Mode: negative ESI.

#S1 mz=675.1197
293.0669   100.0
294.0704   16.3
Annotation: Best ion formula, uncertain: C30H27O18-. Confidence 0.53.
Peak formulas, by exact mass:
  293.0669: C14H13O7-

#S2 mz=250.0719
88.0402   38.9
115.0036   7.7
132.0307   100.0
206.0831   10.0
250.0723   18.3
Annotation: [M-H]- of C12H13NO5, probably Phenylacetylaspartic acid, O=C(O)CC(NC(=O)Cc1ccccc1)C(=O)O. Confidence 0.85. CE 50.
Peak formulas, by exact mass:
  88.0402: C3H6NO2-
  115.0036: C4H3O4-
  132.0307: C4H6NO4-
  206.0831: C11H12NO3- loss of CO2
  250.0723: C12H12NO5- precursor
Chance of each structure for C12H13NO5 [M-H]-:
  Phenylacetylaspartic acid, O=C(O)CC(NC(=O)Cc1ccccc1)C(=O)O 85%
  not listed 15%

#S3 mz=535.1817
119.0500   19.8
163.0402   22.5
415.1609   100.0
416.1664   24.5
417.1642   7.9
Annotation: Best ion formula, uncertain: C26H31O12-. Confidence 0.56.
Peak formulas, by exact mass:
  119.0500: C8H7O-
  163.0402: C9H7O3-
  415.1609: C19H27O10-

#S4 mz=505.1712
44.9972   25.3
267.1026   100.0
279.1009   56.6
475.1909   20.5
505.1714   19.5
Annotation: Best ion formula, uncertain: C25H29O11-. Another ion of the same compound would help confirm this. CE 50.

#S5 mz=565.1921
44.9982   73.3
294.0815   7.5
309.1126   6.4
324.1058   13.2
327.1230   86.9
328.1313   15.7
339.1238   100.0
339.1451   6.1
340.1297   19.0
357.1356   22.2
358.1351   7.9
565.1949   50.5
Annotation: Likely Dehydrodiconiferyl alcohol 4-O-beta-D-glucopyranoside, COc1cc(C2Oc3c(OC)cc(C=CCO)cc3C2CO)ccc1OC1OC(CO)C(O)C(O)C1O or a close isomer (C26H32O11, [M+HCOO]-). Confidence 0.74. CE 50.
Peak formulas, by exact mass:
  44.9982: CHO2-
  309.1126: C19H17O4-
  327.1230: C19H19O5-
  328.1313: C19H20O5-•
  339.1238: C20H19O5-
  339.1451: C17H23O7-
  565.1949: C27H33O13- precursor
Chance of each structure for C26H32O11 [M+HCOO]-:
  Dehydrodiconiferyl alcohol 4-O-beta-D-glucopyranoside, COc1cc(C2Oc3c(OC)cc(C=CCO)cc3C2CO)ccc1OC1OC(CO)C(O)C(O)C1O 28%
  COc1cc(CCCO)cc2c1OC(c1ccc3c(c1)OCO3)C2COC1OC(CO)C(O)C(O)C1O 11%
  COc1cc(C2Oc3c(OC)cc(C=CCOC4OC(CO)C(O)C(O)C4O)cc3C2CO)ccc1O 4%
  COc1cc(C2Oc3c(ccc(C=CCO)c3OC)C2COC2OC(CO)C(O)C(O)C2O)ccc1O 3%
  not listed 54%

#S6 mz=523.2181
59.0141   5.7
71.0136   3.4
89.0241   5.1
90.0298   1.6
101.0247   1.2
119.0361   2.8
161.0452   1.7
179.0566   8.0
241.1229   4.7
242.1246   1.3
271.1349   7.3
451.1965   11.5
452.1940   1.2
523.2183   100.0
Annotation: Ion C26H35O11-, likely [M-H]- of C26H36O11; structure open. Confidence 0.70. CE 50.
Peak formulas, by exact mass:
  59.0141: C2H3O2-
  71.0136: C3H3O2-
  89.0241: C3H5O3-
  101.0247: C4H5O3-
  161.0452: C6H9O5-
  179.0566: C6H11O6-
  241.1229: C16H17O2-
  271.1349: C17H19O3-
  451.1965: C23H31O9- loss of C3H4O2
  523.2183: C26H35O11- precursor
Chance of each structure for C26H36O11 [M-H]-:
  Mascaroside, CC12CC(=O)c3occc3C1CCC13CC(CC(O)C21)C(O)(COC1OC(CO)C(O)C(O)C1O)C3O 19%
  C=C1CC23CC1CCC2C12COC(=O)C(C)(C(OC4OC(CO)C(O)C(O)C4O)C(O)C1)C2C3C(=O)O 5%
  not listed 76%

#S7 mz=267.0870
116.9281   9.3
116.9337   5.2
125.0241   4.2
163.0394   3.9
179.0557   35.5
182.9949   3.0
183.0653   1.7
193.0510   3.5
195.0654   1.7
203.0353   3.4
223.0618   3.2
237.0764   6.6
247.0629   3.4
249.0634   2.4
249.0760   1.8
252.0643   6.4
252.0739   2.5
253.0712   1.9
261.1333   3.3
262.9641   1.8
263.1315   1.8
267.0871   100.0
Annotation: Best ion formula, uncertain: C13H15O6-. Confidence 0.83.
Peak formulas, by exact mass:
  125.0241: C6H5O3-
  163.0394: C9H7O3-
  179.0557: C6H11O6- loss of C7H4
  183.0653: C9H11O4- loss of C4H4O2
  193.0510: C10H9O4- loss of C3H6O2
  195.0654: C10H11O4- loss of C3H4O2
  203.0353: C11H7O4- loss of C2H8O2
  223.0618: C11H11O5- loss of C2H4O
  237.0764: C12H13O5- loss of CH2O
  249.0760: C13H13O5- loss of H2O
  252.0643: C12H12O6-•
  253.0712: C12H13O6- loss of CH2
  267.0871: C13H15O6- precursor

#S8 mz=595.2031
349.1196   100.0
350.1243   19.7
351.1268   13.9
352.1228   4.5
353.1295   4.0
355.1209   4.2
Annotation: Composition C28H35O14-; not identified further. Another ion of the same compound would help confirm this. Some main peaks are unassigned, so the spectrum may be mixed.

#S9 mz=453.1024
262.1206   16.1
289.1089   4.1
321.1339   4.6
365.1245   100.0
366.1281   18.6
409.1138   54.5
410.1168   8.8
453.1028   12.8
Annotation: Formula candidates: C20H21O12- (68% of fragment height). Mass differences fit CO2 to 409.1138. CE 50.

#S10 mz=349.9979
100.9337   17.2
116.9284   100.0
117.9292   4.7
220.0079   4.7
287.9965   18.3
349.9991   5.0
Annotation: Likely inorganic or metal-containing ion. Confidence 0.65. CE 50.

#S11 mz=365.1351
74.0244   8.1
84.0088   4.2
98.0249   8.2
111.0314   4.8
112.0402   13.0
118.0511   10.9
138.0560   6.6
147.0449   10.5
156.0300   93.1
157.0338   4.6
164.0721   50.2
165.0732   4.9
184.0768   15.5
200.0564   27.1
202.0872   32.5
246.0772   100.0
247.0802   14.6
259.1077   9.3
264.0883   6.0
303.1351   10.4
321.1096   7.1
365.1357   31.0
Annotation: Best ion formula, uncertain: C17H21N2O7-. Confidence 0.61. CE 50.
Peak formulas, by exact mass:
  74.0244: C2H4NO2-
  84.0088: C3H2NO2-
  98.0249: C4H4NO2-
  112.0402: C5H6NO2-
  118.0511: C4H8NO3-
  138.0560: C7H8NO2-
  147.0449: C9H7O2-
  156.0300: C6H6NO4-
  164.0721: C9H10NO2-
  184.0768: C12H10NO-
  200.0564: C8H10NO5-
  202.0872: C12H12NO2-
  246.0772: C13H12NO4-
  264.0883: C13H14NO5-
  303.1351: C16H19N2O4- loss of CH2O3
  321.1096: C15H17N2O6- loss of C2H4O
  365.1357: C17H21N2O7- precursor

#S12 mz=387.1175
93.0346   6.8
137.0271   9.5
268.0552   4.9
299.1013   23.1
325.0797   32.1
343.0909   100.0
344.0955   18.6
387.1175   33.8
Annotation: Formula candidates: C12H24N2O10P- (65% of fragment height). Low-mass fragments fit 93.0346 C6H5O-. CE 50.

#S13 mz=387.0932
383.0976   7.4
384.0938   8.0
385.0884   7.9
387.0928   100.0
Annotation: Composition C16H19O11-; not identified further. This scan alone may not settle the call.

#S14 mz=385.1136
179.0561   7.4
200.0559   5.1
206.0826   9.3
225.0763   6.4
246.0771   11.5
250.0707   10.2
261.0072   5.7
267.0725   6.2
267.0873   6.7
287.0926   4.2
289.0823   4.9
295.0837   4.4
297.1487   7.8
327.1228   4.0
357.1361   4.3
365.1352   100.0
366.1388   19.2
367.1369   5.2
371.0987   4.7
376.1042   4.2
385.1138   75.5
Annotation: Composition C17H21O10-; not identified further. This scan alone may not settle the call. Some main peaks are unassigned, so the spectrum may be mixed.

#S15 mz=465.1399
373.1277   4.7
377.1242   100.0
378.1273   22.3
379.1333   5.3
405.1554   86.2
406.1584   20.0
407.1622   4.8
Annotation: Best ion formula, uncertain: C22H25O11-. Confidence 0.51.
Peak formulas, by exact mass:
  377.1242: C19H21O8- loss of C3H4O3

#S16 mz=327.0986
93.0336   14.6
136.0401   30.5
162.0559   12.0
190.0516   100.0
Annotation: Best ion formula, uncertain: C17H15N2O5-. Confidence 0.77. CE 50.
Peak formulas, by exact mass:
  136.0401: C7H6NO2-
  162.0559: C9H8NO2-
  190.0516: C10H8NO3-

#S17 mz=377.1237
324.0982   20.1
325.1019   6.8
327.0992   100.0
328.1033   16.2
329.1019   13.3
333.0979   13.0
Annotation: Best ion formula, uncertain: C19H21O8-. Another ion of the same compound would help confirm this. Some main peaks are unassigned, so the spectrum may be mixed.

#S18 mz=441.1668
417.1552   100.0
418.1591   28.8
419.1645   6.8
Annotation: Best ion formula, uncertain: C23H25N2O7-. This scan alone may not settle the call. Some main peaks are unassigned, so the spectrum may be mixed.

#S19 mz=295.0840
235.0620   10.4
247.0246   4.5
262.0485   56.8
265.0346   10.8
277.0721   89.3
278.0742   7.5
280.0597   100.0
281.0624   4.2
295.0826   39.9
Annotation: Best ion formula, uncertain: C15H11N4O3-. CE 50.

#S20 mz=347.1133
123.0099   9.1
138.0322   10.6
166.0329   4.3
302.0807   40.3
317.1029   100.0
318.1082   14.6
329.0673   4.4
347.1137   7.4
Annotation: Ion C18H19O7-, likely [M-H]- of C18H20O7; structure open. Confidence 0.76. CE 50.
Peak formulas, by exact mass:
  138.0322: C7H6O3-•
  317.1029: C17H17O6- loss of CH2O
  347.1137: C18H19O7- precursor

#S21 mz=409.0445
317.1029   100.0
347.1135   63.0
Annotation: Composition C14H17O12S-; not identified further. This scan alone may not settle the call. Some main peaks are unassigned, so the spectrum may be mixed.

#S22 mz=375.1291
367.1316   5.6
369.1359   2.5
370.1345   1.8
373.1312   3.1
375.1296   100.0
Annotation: Composition C16H23O10-; not identified further. This scan alone may not settle the call.
